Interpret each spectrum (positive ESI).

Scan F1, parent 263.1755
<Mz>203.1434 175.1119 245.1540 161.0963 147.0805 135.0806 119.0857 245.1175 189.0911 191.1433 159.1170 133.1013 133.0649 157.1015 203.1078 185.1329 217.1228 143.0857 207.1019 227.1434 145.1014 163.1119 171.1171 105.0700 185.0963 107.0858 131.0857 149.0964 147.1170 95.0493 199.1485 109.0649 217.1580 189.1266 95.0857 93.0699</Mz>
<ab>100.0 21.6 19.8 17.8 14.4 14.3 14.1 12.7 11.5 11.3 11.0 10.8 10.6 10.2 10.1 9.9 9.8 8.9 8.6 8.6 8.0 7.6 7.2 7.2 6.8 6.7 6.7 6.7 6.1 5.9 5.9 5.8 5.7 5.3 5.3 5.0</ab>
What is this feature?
Tentative composition C15H23N2O2+. The call may need more than this one scan. Confidence 0.71. Retention 7.6 min.
Peaks:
- m/z 93.0699 C7H9+
- m/z 95.0493 C6H7O+
- m/z 95.0857 C7H11+
- m/z 105.0700 C8H9+
- m/z 107.0858 C8H11+
- m/z 109.0649 C7H9O+
- m/z 119.0857 C9H11+
- m/z 131.0857 C10H11+
- m/z 133.0649 C9H9O+
- m/z 133.1013 C10H13+
- m/z 135.0806 C9H11O+
- m/z 143.0857 C11H11+
- m/z 145.1014 C11H13+
- m/z 147.0805 C10H11O+
- m/z 147.1170 C11H15+
- m/z 149.0964 C10H13O+
- m/z 157.1015 C12H13+
- m/z 159.1170 C12H15+
- m/z 161.0963 C11H13O+
- m/z 163.1119 C11H15O+
- m/z 171.1171 C13H15+ loss of C2H8N2O2
- m/z 175.1119 C12H15O+ loss of C3H8N2O
- m/z 185.0963 C13H13O+ loss of C2H10N2O
- m/z 185.1329 C14H17+ loss of CH6N2O2
- m/z 189.0911 C12H13O2+ loss of C3H10N2
- m/z 189.1266 C13H17O+ loss of C2H6N2O
- m/z 191.1433 C13H19O+ loss of C2H4N2O
- m/z 203.1078 C13H15O2+ loss of C2H8N2
- m/z 203.1434 C14H19O+ loss of CH4N2O
- m/z 217.1228 C14H17O2+ loss of CH6N2

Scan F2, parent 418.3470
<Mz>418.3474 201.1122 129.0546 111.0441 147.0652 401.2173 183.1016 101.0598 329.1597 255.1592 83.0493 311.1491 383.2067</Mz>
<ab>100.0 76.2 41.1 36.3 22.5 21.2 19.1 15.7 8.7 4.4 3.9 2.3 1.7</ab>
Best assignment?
Low-mass fragments fit 147.0652 C6H11O4+, 129.0546 C6H9O3+, 111.0441 C6H7O2+, 101.0598 C5H9O2+, 83.0493 C5H7O+. No confident formula. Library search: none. Retention 10.3 min.

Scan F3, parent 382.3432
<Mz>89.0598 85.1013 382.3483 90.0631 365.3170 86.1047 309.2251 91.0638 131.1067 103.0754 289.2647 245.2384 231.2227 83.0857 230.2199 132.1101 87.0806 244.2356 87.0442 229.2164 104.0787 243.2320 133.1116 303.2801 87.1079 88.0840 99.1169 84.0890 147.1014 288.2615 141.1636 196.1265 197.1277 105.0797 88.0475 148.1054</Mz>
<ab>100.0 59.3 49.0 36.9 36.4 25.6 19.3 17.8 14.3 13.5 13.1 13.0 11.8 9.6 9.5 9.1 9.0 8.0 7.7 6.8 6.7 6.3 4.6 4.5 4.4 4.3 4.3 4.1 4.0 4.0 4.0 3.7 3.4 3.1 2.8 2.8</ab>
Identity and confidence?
Mass differences fit NH3 to 365.3170. Low-mass fragments fit 131.1067 C7H15O2+, 103.0754 C5H11O2+, 89.0598 C4H9O2+, 87.0806 C5H11O+, 87.0442 C4H7O2+, 85.1013 C6H13+, 83.0857 C6H11+. Commonly read as 89.0598 (polyethylene glycol unit), though other structures fit. No confident formula. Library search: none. Retention 10.9 min.

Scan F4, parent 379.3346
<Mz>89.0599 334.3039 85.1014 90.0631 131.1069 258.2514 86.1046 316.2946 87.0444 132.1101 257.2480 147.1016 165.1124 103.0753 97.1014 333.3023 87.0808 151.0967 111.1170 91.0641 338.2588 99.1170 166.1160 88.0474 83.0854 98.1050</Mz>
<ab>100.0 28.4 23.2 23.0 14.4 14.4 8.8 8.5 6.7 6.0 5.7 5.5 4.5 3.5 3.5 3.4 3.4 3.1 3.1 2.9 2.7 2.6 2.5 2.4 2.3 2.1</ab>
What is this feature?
Low-mass fragments fit 147.1016 C7H15O3+, 131.1069 C7H15O2+, 89.0599 C4H9O2+, 87.0444 C4H7O2+, 85.1014 C6H13+. Commonly read as 89.0599 (polyethylene glycol unit), though other structures fit. No confident formula. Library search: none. Retention 11.2 min.

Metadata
Source given for the study: environmental samples
MS platform: Q Exactive
Study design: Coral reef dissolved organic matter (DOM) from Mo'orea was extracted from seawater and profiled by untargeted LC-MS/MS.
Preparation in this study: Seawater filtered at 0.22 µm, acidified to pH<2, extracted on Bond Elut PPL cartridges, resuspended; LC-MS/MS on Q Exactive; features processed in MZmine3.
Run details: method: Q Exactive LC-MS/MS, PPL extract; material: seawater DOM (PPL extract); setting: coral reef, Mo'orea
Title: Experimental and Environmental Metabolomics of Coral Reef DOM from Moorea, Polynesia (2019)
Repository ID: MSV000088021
